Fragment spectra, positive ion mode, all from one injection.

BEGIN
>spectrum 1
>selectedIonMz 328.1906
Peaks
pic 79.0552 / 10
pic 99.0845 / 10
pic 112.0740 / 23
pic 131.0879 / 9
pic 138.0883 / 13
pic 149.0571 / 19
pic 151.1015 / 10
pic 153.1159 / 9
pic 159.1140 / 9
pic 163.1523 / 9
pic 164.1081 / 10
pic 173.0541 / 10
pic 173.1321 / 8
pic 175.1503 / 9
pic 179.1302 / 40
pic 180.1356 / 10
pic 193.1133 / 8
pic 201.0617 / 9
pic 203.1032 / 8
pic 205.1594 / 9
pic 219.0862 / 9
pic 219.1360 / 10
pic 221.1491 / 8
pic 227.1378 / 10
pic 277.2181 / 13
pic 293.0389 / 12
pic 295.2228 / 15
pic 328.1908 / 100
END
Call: The ion is C20H26NO3+. Retention 4.8 min.

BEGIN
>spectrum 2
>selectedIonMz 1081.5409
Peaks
pic 127.0423 / 7
pic 129.0718 / 6
pic 145.0486 / 11 = C6H9O4+
pic 163.0629 / 10
pic 186.1364 / 8
pic 229.1925 / 6
pic 253.1926 / 10
pic 271.2059 / 51 = C19H27O+
pic 272.2053 / 6
pic 290.2172 / 6
pic 325.1140 / 10 = C12H21O10+
pic 343.1597 / 7 = C13H27O10+
pic 386.2235 / 6
pic 397.3028 / 9
pic 415.3228 / 13
pic 433.2597 / 6 = C25H37O6+
pic 433.3308 / 74 = C27H45O4+
pic 434.3346 / 33
pic 435.3464 / 7 = C27H47O4+
pic 487.1399 / 6 = C28H23O8+
pic 518.3265 / 7
pic 558.3523 / 6
pic 587.2929 / 7
pic 595.3849 / 100 = C33H55O9+
pic 596.3815 / 28
pic 616.3149 / 6
pic 758.4458 / 7
pic 1037.9445 / 6
END
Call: The ion is C51H85O24+. A better scan would help confirm this. Retention 4.8 min.

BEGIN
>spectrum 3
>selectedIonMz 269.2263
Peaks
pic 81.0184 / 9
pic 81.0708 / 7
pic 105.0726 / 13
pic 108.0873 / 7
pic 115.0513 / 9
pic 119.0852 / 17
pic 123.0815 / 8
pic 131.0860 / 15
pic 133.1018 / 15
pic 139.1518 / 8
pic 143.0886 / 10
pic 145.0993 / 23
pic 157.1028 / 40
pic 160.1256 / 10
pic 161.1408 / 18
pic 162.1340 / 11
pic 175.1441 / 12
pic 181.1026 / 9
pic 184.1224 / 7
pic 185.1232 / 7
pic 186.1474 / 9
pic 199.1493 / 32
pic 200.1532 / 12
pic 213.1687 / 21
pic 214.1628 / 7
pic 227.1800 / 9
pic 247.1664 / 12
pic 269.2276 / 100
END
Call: Tentative composition C20H29+. Retention 4.9 min.

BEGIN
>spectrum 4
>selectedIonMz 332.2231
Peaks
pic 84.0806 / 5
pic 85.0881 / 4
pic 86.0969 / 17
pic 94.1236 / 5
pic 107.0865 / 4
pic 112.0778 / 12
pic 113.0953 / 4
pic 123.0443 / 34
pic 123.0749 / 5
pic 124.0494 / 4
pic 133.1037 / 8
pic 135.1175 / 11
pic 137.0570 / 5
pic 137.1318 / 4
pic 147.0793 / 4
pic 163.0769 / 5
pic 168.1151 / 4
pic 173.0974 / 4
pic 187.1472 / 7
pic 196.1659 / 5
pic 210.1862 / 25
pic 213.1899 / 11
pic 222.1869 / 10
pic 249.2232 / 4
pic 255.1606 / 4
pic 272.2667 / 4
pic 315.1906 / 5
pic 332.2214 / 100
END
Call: Tentative composition C20H30NO3+. Retention 5.0 min.

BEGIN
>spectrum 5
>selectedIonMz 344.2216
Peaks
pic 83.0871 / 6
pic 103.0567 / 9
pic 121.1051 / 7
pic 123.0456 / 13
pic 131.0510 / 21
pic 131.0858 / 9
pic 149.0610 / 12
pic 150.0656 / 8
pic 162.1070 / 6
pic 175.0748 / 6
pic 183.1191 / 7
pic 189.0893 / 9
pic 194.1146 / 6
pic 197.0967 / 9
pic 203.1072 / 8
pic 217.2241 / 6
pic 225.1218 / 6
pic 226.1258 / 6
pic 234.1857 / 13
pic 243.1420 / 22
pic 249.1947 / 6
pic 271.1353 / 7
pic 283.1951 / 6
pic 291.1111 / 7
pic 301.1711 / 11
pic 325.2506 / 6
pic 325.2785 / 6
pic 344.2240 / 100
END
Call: Tentative composition C21H30NO3+. Retention 5.1 min.

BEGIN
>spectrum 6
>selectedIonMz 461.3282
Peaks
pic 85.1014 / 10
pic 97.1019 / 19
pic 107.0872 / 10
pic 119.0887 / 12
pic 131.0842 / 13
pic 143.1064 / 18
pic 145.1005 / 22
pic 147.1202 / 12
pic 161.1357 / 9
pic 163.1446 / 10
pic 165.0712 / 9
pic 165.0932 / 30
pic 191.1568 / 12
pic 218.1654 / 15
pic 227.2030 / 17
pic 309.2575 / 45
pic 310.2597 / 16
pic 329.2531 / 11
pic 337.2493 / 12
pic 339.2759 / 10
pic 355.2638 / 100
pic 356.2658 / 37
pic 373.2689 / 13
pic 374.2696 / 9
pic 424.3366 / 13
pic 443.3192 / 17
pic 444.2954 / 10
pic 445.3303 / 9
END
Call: Tentative composition C28H45O5+. Retention 6.7 min.

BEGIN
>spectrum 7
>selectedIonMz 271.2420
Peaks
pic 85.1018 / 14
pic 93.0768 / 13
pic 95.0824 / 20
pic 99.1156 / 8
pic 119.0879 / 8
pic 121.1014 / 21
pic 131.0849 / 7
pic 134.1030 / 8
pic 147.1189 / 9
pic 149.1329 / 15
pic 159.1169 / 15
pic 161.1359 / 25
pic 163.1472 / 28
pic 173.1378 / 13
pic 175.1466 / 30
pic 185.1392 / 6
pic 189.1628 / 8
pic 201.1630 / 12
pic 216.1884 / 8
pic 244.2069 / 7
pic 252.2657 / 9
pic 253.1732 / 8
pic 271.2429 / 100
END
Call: Tentative composition C20H31+. Retention 7.5 min.

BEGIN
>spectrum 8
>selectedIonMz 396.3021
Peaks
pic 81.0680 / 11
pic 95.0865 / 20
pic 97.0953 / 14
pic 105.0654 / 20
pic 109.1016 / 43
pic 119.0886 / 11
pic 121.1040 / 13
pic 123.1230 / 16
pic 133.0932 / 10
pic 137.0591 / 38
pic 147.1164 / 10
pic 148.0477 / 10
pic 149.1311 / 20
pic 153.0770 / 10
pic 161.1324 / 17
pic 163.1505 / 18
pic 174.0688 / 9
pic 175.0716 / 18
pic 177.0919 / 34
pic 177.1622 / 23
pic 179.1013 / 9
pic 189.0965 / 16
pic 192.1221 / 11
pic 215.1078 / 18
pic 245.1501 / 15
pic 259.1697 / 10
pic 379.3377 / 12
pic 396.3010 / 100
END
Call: By mass alone: 161.1324 C12H17+, 153.0770 C6H9N4O+, 147.1164 C11H15+, 109.1016 C8H13+, 105.0654 C3H9N2O2+. Formula: undetermined. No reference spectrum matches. Retention 8.3 min.

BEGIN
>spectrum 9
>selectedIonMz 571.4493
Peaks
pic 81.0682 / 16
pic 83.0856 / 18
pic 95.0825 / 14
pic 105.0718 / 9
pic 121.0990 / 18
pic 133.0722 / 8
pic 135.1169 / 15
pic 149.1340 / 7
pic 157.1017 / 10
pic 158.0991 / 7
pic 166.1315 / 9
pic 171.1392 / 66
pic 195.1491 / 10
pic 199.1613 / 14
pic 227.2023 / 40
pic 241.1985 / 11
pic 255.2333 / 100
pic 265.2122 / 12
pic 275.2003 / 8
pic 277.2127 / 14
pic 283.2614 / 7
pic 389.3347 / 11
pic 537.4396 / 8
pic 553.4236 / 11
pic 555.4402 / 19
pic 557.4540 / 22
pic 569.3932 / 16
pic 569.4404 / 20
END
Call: By mass alone: 157.1017 C12H13+, 135.1169 C10H15+, 83.0856 C6H11+. Formula: undetermined. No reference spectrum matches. Retention 8.7 min.

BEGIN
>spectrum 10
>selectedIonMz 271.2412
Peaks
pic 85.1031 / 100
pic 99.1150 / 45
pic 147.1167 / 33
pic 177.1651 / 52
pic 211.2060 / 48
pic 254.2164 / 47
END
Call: Tentative composition C20H31+. A better scan would help confirm this. Retention 9.4 min.

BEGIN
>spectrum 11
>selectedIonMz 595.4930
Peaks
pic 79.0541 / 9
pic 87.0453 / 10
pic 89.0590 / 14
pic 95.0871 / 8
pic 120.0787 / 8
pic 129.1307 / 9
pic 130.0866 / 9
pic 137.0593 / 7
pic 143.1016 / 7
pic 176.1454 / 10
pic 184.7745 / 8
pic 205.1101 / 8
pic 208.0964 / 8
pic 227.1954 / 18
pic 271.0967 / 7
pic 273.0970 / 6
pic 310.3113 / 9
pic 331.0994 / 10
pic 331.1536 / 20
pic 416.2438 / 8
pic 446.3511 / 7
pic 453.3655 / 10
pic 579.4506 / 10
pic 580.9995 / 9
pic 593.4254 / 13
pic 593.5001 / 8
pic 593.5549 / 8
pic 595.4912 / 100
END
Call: By mass alone: 130.0866 C6H12NO2+, 89.0590 C4H9O2+, 79.0541 C6H7+. Commonly read as 89.0590 (polyethylene glycol unit), though other structures fit. Formula: undetermined. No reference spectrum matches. Retention 10.2 min.

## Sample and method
Species: Homo sapiens
Mass spectrometer: maXis
Study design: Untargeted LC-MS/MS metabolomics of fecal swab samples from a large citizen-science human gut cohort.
Material: feces
Extract: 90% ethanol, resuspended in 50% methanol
Clinical group: unhealthy (not otherwise specified)
Project: AmericanGut3K dataset
